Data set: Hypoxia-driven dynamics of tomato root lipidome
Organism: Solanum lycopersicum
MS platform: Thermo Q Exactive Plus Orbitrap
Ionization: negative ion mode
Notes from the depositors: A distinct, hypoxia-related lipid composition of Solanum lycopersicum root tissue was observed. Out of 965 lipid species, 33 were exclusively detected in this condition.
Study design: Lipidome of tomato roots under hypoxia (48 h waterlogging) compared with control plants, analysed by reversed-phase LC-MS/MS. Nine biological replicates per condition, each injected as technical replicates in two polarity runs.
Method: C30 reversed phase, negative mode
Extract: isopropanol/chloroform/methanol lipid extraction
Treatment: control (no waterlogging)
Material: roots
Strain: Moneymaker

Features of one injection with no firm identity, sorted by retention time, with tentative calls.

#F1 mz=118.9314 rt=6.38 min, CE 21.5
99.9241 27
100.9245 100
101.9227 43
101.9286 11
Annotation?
Reads as inorganic or metal-containing ion. Confidence 0.80. The spectrum may be mixed.

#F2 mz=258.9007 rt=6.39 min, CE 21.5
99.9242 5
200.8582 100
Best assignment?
Reads as inorganic or metal-containing ion. This scan alone may not settle the call. Confidence 0.78.

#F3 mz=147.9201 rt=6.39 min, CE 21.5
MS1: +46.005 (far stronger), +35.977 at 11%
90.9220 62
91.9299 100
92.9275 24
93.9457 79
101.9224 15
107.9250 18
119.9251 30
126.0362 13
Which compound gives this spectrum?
Reads as inorganic or metal-containing ion. Confidence 0.80.

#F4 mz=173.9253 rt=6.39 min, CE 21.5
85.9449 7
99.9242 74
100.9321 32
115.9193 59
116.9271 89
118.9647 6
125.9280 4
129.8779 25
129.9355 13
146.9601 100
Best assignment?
Reads as inorganic or metal-containing ion. Confidence 0.80.

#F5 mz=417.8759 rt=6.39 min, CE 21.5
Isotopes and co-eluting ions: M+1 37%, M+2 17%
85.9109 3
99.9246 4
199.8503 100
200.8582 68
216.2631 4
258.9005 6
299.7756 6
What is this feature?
Reads as inorganic or metal-containing ion. Confidence 0.80.

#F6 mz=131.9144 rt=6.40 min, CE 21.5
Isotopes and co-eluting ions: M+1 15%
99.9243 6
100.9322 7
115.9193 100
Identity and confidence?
Reads as inorganic or metal-containing ion. This scan alone may not settle the call. Confidence 0.78.

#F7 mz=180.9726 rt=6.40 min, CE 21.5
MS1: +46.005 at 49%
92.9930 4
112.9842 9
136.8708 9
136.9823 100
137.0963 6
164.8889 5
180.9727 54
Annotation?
Reads as inorganic or metal-containing ion. Confidence 0.80.

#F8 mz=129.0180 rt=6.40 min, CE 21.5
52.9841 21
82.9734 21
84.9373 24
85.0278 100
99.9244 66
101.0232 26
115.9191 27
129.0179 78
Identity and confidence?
Reads as inorganic or metal-containing ion. Confidence 0.80. The spectrum may be mixed.

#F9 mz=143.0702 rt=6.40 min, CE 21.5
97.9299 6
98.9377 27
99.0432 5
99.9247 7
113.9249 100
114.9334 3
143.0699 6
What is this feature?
Reads as inorganic or metal-containing ion. Confidence 0.80. The spectrum may be mixed.

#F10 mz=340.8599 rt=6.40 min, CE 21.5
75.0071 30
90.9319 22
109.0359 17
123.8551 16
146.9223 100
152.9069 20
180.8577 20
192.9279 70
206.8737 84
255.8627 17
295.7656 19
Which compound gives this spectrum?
Reads as inorganic or metal-containing ion. Confidence 0.80.

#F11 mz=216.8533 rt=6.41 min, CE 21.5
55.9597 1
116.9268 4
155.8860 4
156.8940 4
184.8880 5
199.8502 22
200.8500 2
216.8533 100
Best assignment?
Reads as inorganic or metal-containing ion. Confidence 0.80.

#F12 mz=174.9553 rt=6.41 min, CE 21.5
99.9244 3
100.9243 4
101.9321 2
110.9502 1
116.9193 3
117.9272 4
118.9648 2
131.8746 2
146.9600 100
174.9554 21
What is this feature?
Reads as inorganic or metal-containing ion. Confidence 0.80.

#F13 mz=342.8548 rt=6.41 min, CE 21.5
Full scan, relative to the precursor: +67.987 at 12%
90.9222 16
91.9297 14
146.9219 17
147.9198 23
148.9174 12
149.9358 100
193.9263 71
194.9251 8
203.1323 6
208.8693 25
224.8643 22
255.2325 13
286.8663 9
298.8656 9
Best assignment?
Reads as inorganic or metal-containing ion. Confidence 0.80.

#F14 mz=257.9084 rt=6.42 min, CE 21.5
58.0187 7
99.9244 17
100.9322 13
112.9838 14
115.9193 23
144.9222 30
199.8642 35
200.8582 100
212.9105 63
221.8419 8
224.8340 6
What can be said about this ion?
Reads as inorganic or metal-containing ion. Confidence 0.80.

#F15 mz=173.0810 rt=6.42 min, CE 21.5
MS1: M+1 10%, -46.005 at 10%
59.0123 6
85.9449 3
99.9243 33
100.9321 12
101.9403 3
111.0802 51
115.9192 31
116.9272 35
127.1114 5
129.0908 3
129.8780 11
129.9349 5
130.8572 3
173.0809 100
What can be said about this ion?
Reads as inorganic or metal-containing ion. Confidence 0.80.

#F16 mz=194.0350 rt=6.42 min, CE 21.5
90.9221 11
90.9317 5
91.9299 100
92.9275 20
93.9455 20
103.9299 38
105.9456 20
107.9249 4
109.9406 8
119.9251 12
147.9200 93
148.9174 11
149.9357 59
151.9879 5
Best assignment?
Reads as inorganic or metal-containing ion. Confidence 0.80. The spectrum may be mixed.

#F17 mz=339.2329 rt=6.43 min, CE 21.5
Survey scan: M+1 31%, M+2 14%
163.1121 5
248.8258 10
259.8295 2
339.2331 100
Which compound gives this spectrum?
Best ion formula, uncertain: C23H31O2-.

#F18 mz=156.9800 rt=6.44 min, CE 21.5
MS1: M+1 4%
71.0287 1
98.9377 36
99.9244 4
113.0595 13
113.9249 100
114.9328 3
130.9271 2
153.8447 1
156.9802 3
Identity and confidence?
Reads as inorganic or metal-containing ion. Confidence 0.80.

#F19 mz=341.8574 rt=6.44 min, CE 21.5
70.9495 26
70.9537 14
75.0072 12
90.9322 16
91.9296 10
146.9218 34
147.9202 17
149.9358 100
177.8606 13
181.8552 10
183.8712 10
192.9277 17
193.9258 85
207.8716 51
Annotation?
Reads as inorganic or metal-containing ion. Confidence 0.80.

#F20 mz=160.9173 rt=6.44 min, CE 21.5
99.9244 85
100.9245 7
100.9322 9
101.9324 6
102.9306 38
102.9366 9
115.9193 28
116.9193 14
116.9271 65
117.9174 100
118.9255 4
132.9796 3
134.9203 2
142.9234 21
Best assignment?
Reads as inorganic or metal-containing ion. Confidence 0.80. The spectrum may be mixed.

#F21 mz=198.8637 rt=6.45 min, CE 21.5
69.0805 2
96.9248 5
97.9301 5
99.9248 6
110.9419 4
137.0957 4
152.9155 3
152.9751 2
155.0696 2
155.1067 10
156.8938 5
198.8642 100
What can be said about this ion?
Reads as inorganic or metal-containing ion. Confidence 0.80. The spectrum may be mixed.

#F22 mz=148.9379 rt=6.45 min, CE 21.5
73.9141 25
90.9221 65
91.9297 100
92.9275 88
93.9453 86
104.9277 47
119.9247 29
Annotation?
Reads as inorganic or metal-containing ion. Confidence 0.80. The spectrum may be mixed.

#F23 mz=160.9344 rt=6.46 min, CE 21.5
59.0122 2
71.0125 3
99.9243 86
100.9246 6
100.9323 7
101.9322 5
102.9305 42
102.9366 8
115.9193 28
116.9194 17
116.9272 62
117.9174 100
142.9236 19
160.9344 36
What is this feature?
Reads as inorganic or metal-containing ion. Confidence 0.80. The spectrum may be mixed.

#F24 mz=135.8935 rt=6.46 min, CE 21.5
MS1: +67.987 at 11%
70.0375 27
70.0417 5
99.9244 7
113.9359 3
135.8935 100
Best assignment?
Reads as inorganic or metal-containing ion. This scan alone may not settle the call. Confidence 0.78.

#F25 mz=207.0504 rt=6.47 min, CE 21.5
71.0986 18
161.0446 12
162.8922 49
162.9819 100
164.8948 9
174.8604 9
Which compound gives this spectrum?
Reads as inorganic or metal-containing ion. Confidence 0.80. The spectrum may be mixed.

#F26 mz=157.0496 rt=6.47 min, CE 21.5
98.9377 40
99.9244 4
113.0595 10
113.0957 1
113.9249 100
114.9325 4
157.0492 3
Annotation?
Reads as inorganic or metal-containing ion. Confidence 0.80. The spectrum may be mixed.

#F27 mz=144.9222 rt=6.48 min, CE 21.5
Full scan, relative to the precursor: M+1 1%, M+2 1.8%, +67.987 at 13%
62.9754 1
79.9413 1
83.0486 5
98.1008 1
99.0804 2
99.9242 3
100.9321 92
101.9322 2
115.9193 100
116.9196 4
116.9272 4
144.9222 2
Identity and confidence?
Reads as inorganic or metal-containing ion. Confidence 0.80.

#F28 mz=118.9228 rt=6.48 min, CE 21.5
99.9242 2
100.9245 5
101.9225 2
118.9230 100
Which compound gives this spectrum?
Reads as inorganic or metal-containing ion. Confidence 0.80.

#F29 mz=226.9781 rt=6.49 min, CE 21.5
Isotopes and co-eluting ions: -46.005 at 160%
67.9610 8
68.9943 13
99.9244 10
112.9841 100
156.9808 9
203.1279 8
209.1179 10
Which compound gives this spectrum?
Reads as inorganic or metal-containing ion. This scan alone may not settle the call. Confidence 0.78.
